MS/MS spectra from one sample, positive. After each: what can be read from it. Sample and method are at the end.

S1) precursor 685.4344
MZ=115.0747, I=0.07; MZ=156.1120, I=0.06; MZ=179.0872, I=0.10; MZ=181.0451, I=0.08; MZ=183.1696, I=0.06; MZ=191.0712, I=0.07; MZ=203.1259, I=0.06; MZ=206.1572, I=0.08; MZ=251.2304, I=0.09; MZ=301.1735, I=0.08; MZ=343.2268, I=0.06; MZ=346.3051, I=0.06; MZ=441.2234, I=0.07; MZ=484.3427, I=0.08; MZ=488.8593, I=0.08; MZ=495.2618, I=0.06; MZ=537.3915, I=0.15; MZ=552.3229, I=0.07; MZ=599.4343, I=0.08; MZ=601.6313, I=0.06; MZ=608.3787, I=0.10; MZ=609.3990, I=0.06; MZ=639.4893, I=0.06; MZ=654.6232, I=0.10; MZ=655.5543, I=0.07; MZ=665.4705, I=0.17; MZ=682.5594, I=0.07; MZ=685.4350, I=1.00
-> Ion formula C42H63NaO4P+; adduct and structure open. This ion alone may not settle the call. Eluted at 768 s.

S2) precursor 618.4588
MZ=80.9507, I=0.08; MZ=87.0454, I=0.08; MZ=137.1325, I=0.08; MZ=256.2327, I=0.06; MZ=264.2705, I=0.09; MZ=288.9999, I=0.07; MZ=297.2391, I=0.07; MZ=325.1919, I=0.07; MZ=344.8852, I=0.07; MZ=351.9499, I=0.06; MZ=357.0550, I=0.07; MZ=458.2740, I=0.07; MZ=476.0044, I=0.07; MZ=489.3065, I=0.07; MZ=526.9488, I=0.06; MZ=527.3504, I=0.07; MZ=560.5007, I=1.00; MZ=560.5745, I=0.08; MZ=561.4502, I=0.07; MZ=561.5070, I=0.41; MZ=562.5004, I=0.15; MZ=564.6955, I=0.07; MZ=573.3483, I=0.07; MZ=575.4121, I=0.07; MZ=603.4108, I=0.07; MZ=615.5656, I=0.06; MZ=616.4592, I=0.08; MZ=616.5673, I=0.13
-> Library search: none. Formula: undetermined. Low-mass fragments fit 137.1325 C10H17+, 87.0454 C4H7O2+. Eluted at 755 s.

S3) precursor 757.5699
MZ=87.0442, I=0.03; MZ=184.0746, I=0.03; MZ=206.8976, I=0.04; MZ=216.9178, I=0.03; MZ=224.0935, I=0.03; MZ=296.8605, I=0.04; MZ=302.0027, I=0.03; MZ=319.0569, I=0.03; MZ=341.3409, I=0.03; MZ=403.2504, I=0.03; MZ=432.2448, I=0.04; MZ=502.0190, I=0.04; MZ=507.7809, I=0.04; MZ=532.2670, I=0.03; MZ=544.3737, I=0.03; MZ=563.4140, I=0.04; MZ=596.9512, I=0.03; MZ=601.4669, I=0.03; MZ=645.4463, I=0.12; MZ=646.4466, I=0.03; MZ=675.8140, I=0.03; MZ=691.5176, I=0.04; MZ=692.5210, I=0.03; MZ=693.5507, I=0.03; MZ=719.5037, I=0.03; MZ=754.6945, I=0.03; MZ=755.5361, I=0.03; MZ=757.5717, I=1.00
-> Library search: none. Formula: undetermined. Losses from the precursor: CH2O2 + H2O to 693.5507. Low-mass fragments fit 87.0442 C4H7O2+. Eluted at 741 s.

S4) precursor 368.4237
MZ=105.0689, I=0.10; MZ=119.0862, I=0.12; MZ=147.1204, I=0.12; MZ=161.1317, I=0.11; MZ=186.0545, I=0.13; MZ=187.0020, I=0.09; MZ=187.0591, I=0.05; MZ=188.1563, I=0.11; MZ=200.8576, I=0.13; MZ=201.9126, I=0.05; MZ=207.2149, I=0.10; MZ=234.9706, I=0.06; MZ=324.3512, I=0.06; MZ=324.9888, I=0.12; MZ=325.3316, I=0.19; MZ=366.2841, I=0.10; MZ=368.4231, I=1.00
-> Best ion formula, uncertain: C25H54N+. This scan alone may not settle the call. Eluted at 735 s.

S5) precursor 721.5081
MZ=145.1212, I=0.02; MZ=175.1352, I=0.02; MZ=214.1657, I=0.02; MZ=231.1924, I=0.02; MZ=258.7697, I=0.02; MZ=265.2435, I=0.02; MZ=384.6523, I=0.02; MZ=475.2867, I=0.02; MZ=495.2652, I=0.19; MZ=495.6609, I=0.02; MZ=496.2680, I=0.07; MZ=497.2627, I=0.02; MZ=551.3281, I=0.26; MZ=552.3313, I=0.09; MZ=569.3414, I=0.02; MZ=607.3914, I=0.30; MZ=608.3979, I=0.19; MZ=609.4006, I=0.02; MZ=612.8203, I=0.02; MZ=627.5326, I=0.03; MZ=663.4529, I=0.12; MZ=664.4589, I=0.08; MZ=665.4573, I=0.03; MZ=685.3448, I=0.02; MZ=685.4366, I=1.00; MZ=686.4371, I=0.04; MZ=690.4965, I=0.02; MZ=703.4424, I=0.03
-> Best ion formula, uncertain: C44H70N2O4P+. This ion alone may not settle the call. Eluted at 775 s.
Peaks: m/z 495.2652 C30H40O4P+ | m/z 551.3281 C34H48O4P+ | m/z 607.3914 C38H56O4P+ | m/z 663.4529 C42H64O4P+

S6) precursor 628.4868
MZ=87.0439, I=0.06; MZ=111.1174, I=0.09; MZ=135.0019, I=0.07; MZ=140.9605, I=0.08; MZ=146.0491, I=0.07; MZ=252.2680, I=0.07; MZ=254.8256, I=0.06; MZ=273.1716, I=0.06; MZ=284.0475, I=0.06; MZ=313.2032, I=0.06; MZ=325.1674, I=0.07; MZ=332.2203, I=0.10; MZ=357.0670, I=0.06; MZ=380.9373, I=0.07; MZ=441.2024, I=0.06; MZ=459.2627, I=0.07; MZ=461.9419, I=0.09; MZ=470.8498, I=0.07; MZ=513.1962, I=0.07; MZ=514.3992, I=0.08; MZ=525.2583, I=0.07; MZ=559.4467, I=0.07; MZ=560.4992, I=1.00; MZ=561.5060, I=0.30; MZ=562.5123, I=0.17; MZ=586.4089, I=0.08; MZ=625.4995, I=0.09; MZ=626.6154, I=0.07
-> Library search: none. Formula: undetermined. Low-mass fragments fit 111.1174 C8H15+, 87.0439 C4H7O2+. Eluted at 751 s.

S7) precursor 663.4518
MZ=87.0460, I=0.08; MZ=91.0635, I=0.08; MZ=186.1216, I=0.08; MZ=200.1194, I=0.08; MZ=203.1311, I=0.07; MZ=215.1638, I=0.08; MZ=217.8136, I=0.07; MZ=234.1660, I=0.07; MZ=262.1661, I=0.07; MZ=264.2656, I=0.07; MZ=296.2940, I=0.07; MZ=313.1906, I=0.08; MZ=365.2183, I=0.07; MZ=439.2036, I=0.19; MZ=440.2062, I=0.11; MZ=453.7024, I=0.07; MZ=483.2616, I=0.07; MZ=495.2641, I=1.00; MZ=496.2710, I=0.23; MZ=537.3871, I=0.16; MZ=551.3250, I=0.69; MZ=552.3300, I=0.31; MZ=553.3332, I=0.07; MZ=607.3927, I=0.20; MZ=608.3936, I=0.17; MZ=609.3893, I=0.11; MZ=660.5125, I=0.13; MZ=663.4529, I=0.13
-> Tentatively Tris(2,4-di-tert-butylphenyl)phosphate, CC(C)(C)c1ccc(OP(=O)(Oc2ccc(C(C)(C)C)cc2C(C)(C)C)Oc2ccc(C(C)(C)C)cc2C(C)(C)C)c(C(C)(C)C)c1 or a related isomer (C42H63O4P, [M+H]+). Class: Organic phosphoric acids and derivatives. Eluted at 770 s.
Peaks: m/z 313.1906 C17H30O3P+ | m/z 439.2036 C26H32O4P+ | m/z 495.2641 C30H40O4P+ | m/z 551.3250 C34H48O4P+ | m/z 607.3927 C38H56O4P+ | m/z 663.4529 C42H64O4P+ precursor
Possible structures for C42H63O4P [M+H]+ (probability): Tris(2,4-di-tert-butylphenyl)phosphate, CC(C)(C)c1ccc(OP(=O)(Oc2ccc(C(C)(C)C)cc2C(C)(C)C)Oc2ccc(C(C)(C)C)cc2C(C)(C)C)c(C(C)(C)C)c1: 0.43 | tris(2,6-ditert-butylphenyl) phosphate, CC(C)(C)c1cccc(C(C)(C)C)c1OP(=O)(Oc1c(C(C)(C)C)cccc1C(C)(C)C)Oc1c(C(C)(C)C)cccc1C(C)(C)C: 0.05 | tris(2,5-ditert-butylphenyl) phosphate, CC(C)(C)c1ccc(C(C)(C)C)c(OP(=O)(Oc2cc(C(C)(C)C)ccc2C(C)(C)C)Oc2cc(C(C)(C)C)ccc2C(C)(C)C)c1: 0.03 | other: 0.49

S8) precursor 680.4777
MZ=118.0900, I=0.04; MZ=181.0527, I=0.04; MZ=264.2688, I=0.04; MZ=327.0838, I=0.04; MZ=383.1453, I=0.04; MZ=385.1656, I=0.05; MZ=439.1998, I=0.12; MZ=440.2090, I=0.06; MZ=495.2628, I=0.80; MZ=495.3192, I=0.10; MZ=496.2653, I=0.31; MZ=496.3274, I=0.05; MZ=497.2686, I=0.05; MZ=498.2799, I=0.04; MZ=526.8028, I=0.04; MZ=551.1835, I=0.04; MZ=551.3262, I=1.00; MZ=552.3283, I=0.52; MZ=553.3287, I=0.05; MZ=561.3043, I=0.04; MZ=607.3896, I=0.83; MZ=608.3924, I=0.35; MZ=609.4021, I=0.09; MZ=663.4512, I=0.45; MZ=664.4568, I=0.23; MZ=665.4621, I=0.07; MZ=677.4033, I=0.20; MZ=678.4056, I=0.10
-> Best ion formula, uncertain: C42H67NO4P+. Eluted at 771 s.
Peaks: m/z 264.2688 C18H34N+ | m/z 439.1998 C26H32O4P+ | m/z 495.2628 C30H40O4P+ | m/z 551.3262 C34H48O4P+ | m/z 552.3283 C33H47NO4P+ | m/z 607.3896 C38H56O4P+ | m/z 609.4021 C38H58O4P+ | m/z 663.4512 C42H64O4P+

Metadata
MS platform: maXis
Study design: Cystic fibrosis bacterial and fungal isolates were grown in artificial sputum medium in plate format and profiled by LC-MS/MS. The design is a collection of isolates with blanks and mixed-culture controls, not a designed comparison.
This injection: run type: blank
Dataset: CF Strains ASM Media
Repository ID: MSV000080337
